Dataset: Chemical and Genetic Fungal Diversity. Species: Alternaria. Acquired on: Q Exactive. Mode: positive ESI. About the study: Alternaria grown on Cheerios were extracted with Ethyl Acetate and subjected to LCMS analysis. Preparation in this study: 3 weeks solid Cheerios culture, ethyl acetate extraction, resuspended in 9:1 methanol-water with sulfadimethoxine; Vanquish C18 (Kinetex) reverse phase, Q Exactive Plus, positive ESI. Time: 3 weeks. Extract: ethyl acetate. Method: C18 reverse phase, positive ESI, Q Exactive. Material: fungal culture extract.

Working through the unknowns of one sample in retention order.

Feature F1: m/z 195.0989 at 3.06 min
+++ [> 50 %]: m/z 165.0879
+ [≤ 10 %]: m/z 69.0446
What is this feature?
Tentative composition C7H11N6O+. May be an in-source fragment. (p = 0.88).
Assigned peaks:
165.0879: C6H9N6+ (CH2O lost)
69.0446: C3H5N2+

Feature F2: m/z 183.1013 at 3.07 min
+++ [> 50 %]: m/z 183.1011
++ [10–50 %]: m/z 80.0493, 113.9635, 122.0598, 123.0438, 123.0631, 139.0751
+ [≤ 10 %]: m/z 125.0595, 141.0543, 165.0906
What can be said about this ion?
Ion C10H15O3+, likely [M+H]+ of C10H14O3; structure open.

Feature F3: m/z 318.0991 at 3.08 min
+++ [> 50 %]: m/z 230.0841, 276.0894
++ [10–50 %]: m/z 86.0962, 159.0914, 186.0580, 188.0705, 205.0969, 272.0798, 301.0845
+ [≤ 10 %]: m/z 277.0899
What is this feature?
Mass differences fit C2H2O to 276.0894, C5H8O4 to 186.0580. By mass alone: 159.0914 C10H11N2+, 86.0962 C5H12N+. Commonly read as 86.0962 (leucine or isoleucine immonium), though other structures fit.

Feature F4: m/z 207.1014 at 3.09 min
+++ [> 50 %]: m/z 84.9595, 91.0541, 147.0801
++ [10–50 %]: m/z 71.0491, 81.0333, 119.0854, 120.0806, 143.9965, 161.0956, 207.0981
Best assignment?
Mass differences fit CH2O2 to 161.0956, C2H4O2 to 147.0801. By mass alone: 119.0854 C9H11+, 91.0541 C7H7+, 81.0333 C5H5O+, 71.0491 C4H7O+. Commonly read as 91.0541 (benzyl or tropylium), though other structures fit.

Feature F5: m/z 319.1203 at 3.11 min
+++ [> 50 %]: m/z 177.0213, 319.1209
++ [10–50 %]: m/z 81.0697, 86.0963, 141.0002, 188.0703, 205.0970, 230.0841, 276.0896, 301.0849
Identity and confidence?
Formula candidates: C17H20ClN2O2+ (63% of fragment height). The first would be C17H19ClN2O2 as [M+H]+. Assuming C17H20ClN2O2+: fragment formulas: 205.0970 C11H13N2O2+, 188.0703 C11H10NO2+, 177.0213 C9H6ClN2+, 86.0963 C5H12N+, 81.0697 C6H9+.

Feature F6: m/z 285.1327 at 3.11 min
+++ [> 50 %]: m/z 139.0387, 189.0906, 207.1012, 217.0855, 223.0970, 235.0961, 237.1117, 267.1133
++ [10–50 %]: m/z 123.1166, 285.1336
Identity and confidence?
Ion C14H21O6+, likely [M+H]+ of C14H20O6; structure open. (p = 0.88).
Assigned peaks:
285.1336: precursor
237.1117: C13H17O4+ (CH4O2 lost)
235.0961: C13H15O4+ (CH6O2 lost)
223.0970: C12H15O4+ (C2H6O2 lost)
217.0855: C13H13O3+ (CH8O3 lost)
207.1012: C12H15O3+ (C2H6O3 lost)
189.0906: C12H13O2+ (C2H8O4 lost)
139.0387: C7H7O3+
123.1166: C9H15+

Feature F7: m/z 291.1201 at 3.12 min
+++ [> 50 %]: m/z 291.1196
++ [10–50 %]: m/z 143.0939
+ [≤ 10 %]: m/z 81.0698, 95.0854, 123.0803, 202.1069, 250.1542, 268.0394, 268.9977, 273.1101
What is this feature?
Mass differences fit H2O to 273.1101. By mass alone: 123.0803 C8H11O+, 95.0854 C7H11+, 81.0698 C6H9+.

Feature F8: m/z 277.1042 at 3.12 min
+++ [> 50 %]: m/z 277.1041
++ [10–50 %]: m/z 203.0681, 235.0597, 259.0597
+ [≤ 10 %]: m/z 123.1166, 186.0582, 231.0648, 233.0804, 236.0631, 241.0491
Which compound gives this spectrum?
Ion formula C13H18NaO5+; adduct and structure open. Another ion of the same compound would help confirm this.

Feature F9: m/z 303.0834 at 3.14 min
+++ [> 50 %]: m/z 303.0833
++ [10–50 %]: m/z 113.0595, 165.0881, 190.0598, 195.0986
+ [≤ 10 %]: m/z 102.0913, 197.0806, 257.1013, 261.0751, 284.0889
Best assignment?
Tentative composition C14H16NaO6+. (p = 0.79).
Assigned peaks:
303.0833: precursor
261.0751: C14H13O5+ (H3NaO lost)
197.0806: C10H13O4+
190.0598: C9H11NaO3+•
113.0595: C6H9O2+

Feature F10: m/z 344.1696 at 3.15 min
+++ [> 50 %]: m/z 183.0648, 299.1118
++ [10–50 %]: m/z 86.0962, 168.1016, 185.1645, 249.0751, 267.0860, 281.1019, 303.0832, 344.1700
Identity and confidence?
Tentative composition C16H26NO7+. (p = 0.62).
Assigned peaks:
344.1700: precursor
299.1118: C14H19O7+ (C2H7N lost)
281.1019: C14H17O6+ (C2H9NO lost)
267.0860: C13H15O6+ (C3H11NO lost)
249.0751: C13H13O5+ (C3H13NO2 lost)
183.0648: C9H11O4+
168.1016: C9H14NO2+

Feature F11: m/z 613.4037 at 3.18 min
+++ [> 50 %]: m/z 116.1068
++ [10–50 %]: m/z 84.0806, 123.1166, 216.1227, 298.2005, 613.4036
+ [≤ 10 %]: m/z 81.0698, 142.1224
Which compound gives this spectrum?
Ion C32H57N2O9+, likely [M+H]+ of C32H56N2O9; structure open. (p = 0.78).
Assigned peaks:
613.4036: precursor
298.2005: C16H28NO4+
216.1227: C10H18NO4+
142.1224: C8H16NO+
123.1166: C9H15+
116.1068: C6H14NO+
84.0806: C5H10N+
81.0698: C6H9+

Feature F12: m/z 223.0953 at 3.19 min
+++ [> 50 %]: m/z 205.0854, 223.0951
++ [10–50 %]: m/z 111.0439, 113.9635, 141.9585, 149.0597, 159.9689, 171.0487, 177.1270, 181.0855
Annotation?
Ion C12H15O4+, likely [M+H]+ of C12H14O4; structure open. (p = 0.89).
Assigned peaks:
223.0951: precursor
205.0854: C12H13O3+ (H2O lost)
181.0855: C10H13O3+ (C2H2O lost)
149.0597: C9H9O2+ (C3H6O2 lost)
111.0439: C6H7O2+

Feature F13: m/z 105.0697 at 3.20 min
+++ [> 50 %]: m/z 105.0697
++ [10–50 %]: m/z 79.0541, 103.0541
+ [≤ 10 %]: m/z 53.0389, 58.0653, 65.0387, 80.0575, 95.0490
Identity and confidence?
Ion formula C8H9+; adduct and structure open.

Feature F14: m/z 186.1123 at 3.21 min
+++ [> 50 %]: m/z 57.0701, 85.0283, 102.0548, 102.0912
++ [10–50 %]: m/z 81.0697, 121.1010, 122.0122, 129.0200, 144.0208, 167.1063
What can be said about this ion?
Ion C9H16NO3+, likely [M+H]+ of C9H15NO3; structure open. (p = 0.81).
Ranked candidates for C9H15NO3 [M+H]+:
0.07 CC(=O)CC(=O)NC(=O)CC(C)C (in silico)
0.06 2-methyl-N-(3-oxobutanoyl)butanamide, CCC(C)C(=O)NC(=O)CC(C)=O
0.04 N-(3-oxobutanoyl)pentanamide, CCCCC(=O)NC(=O)CC(C)=O
0.83 not listed
Assigned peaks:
102.0912: C5H12NO+ (C4H4O2 lost)
102.0548: C4H8NO2+ (C5H8O lost)
85.0283: C4H5O2+
81.0697: C6H9+
57.0701: C4H9+

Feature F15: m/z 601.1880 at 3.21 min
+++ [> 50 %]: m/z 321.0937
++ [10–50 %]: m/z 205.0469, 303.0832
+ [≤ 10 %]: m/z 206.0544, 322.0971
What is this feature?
Ion C28H34NaO13+, likely [M+Na]+ of C28H34O13; structure open. (p = 0.76).
Assigned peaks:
321.0937: C14H18NaO7+
303.0832: C14H16NaO6+
205.0469: C9H10NaO4+

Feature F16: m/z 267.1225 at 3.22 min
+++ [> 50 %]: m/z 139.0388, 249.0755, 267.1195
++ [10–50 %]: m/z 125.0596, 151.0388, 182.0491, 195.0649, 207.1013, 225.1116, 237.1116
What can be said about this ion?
Mass differences fit CH2O to 237.1116, C2H2O to 225.1116, C2H4O2 to 207.1013. By mass alone: 139.0388 C7H7O3+, 125.0596 C7H9O2+.

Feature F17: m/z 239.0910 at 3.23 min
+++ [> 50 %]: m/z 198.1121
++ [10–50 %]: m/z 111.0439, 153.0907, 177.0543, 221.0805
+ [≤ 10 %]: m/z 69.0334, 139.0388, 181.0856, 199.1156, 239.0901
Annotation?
Ion C12H15O5+, likely [M+H]+ of C12H14O5; structure open. Some main peaks are unassigned, so the spectrum may be mixed.

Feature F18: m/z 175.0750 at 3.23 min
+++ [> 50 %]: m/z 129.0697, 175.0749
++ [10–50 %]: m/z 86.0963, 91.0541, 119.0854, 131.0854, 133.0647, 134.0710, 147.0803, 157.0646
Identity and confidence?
Mass differences fit H2O to 157.0646, CO to 147.0803, CO2 to 131.0854, CH2O2 to 129.0697. By mass alone: 134.0710 C7H8N3+, 131.0854 C10H11+, 129.0697 C10H9+, 119.0854 C9H11+, 91.0541 C7H7+, 86.0963 C5H12N+. Commonly read as 91.0541 (benzyl or tropylium), 86.0963 (leucine or isoleucine immonium), though other structures fit.

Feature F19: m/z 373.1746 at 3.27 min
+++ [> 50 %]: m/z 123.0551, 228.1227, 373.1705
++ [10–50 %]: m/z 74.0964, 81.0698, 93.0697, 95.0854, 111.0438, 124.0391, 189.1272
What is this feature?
Formula candidates: C20H25N2O5+ (96% of fragment height). The first would be C20H24N2O5 as [M+H]+. Assuming C20H25N2O5+: fragment formulas: 228.1227 C11H18NO4+, 189.1272 C13H17O+, 124.0391 C6H6NO2+, 123.0551 C6H7N2O+, 111.0438 C6H7O2+, 95.0854 C7H11+, 93.0697 C7H9+, 81.0698 C6H9+, 74.0964 C4H12N+.

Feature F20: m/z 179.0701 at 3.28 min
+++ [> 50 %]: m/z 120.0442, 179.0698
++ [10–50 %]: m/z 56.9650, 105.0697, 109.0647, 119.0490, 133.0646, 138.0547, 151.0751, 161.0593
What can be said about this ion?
Ion formula C10H11O3+; adduct and structure open. May be an in-source fragment.

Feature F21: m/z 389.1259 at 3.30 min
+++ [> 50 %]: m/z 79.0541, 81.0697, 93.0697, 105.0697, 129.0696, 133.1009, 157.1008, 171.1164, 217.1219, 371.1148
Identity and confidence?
Formula candidates: C17H25O8S+ (100% of fragment height). The first would be C17H24O8S as [M+H]+. Assuming C17H25O8S+: assigned ions: 371.1148 C17H23O7S+, 217.1219 C14H17O2+, 171.1164 C13H15+, 157.1008 C12H13+, 133.1009 C10H13+, 129.0696 C10H9+, 105.0697 C8H9+, 93.0697 C7H9+, 81.0697 C6H9+, 79.0541 C6H7+. Mass differences fit H2O to 371.1148.

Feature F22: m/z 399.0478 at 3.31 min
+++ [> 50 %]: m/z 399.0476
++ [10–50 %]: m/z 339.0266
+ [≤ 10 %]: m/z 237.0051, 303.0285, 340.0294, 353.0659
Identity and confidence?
Tentative composition C15H18Cl2N2NaO5+. Another ion of the same compound would help confirm this. (p = 0.72).
Assigned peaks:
399.0476: precursor
339.0266: C13H14Cl2N2NaO3+ (C2H4O2 lost)
303.0285: C12H13Cl2N2O3+ (C3H5NaO2 lost)

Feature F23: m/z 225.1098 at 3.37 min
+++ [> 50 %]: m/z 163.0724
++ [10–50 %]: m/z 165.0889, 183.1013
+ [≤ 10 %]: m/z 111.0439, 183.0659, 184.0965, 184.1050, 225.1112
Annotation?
Formula candidates: C10H18NaO4+ (60% of fragment height). Mass differences fit C2H4O2 to 165.0889.

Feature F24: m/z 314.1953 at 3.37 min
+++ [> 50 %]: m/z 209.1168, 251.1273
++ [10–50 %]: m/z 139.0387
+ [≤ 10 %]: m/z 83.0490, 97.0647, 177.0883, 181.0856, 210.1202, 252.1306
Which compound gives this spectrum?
Ion C16H28NO5+, likely [M+NH4]+ of C16H24O5; structure open. (p = 0.83).
Assigned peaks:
251.1273: C14H19O4+ (C2H9NO lost)
209.1168: C12H17O3+
181.0856: C10H13O3+
139.0387: C7H7O3+
97.0647: C6H9O+
83.0490: C5H7O+

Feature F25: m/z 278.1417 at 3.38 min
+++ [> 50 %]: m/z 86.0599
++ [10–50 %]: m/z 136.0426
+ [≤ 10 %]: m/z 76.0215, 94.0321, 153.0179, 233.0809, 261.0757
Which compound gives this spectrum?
Formula candidates: C12H24NO4S+ (61% of fragment height). By mass alone: 86.0599 C4H8NO+.

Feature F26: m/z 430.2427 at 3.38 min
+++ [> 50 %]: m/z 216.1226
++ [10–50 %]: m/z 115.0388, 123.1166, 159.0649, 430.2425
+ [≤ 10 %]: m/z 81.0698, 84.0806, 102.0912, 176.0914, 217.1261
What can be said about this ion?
Likely COC(=O)CCC(=O)OCCN1C(C)(C)CC(OC(=O)CCC(=O)OC)CC1(C)C (C21H35NO8, [M+H]+). Class: Carboxylic acids and derivatives. (p = 0.78).
Ranked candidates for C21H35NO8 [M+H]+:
0.78 COC(=O)CCC(=O)OCCN1C(C)(C)CC(OC(=O)CCC(=O)OC)CC1(C)C
0.22 not listed
Assigned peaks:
430.2425: precursor
216.1226: C10H18NO4+
176.0914: C7H14NO4+
159.0649: C7H11O4+
123.1166: C9H15+
115.0388: C5H7O3+
102.0912: C5H12NO+
84.0806: C5H10N+ tetrahydropyridinium (piperidine type)
81.0698: C6H9+

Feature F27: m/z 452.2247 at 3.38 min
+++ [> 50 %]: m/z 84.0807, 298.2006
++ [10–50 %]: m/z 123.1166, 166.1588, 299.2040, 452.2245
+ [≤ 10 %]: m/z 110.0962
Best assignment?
[M+Na]+ of C21H35NO8; best candidate, uncertain: COC(=O)CCC(=O)OCCN1C(C)(C)CC(OC(=O)CCC(=O)OC)CC1(C)C. (p = 0.52).
Ranked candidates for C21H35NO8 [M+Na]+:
0.52 COC(=O)CCC(=O)OCCN1C(C)(C)CC(OC(=O)CCC(=O)OC)CC1(C)C
0.48 not listed
Assigned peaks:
452.2245: precursor
298.2006: C16H28NO4+
166.1588: C11H20N+
123.1166: C9H15+
110.0962: C7H12N+
84.0807: C5H10N+

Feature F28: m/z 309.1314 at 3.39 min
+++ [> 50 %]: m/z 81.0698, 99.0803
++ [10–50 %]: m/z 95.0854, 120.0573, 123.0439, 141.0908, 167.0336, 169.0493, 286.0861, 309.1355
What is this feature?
[M+H]+ of C16H20O6; best candidate, uncertain: 11-Hydroxycurvularin, CC1CCCC(O)CC(=O)c2c(O)cc(O)cc2CC(=O)O1. (p = 0.66).
Ranked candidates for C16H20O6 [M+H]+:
0.66 11-Hydroxycurvularin, CC1CCCC(O)CC(=O)c2c(O)cc(O)cc2CC(=O)O1
0.09 Curvulone C, CC1CCCC(CC(=O)c2c(O)cc(O)cc2CC(=O)O)O1
0.04 Sumalactone D, CC(O)C1CCCCC(=O)c2c(O)cc(O)cc2CC(=O)O1
0.21 not listed
Assigned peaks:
309.1355: precursor
169.0493: C8H9O4+
167.0336: C8H7O4+
141.0908: C8H13O2+
123.0439: C7H7O2+
120.0573: C8H8O+•
99.0803: C6H11O+
95.0854: C7H11+
81.0698: C6H9+

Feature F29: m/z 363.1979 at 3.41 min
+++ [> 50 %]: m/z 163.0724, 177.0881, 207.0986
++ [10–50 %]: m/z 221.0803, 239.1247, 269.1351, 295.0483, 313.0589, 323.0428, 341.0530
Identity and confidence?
Ion formula C13H27N6O6+; adduct and structure open. A better scan would help confirm this.

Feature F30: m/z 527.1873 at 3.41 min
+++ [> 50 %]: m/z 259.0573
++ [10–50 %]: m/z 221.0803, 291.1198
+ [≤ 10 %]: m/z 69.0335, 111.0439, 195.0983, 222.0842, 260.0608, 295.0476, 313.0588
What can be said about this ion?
Tentative composition C26H32NaO10+. (p = 0.66).
Assigned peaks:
291.1198: C14H20NaO5+
259.0573: C12H12NaO5+
221.0803: C12H13O4+
195.0983: C9H16NaO3+
111.0439: C6H7O2+
69.0335: C4H5O+
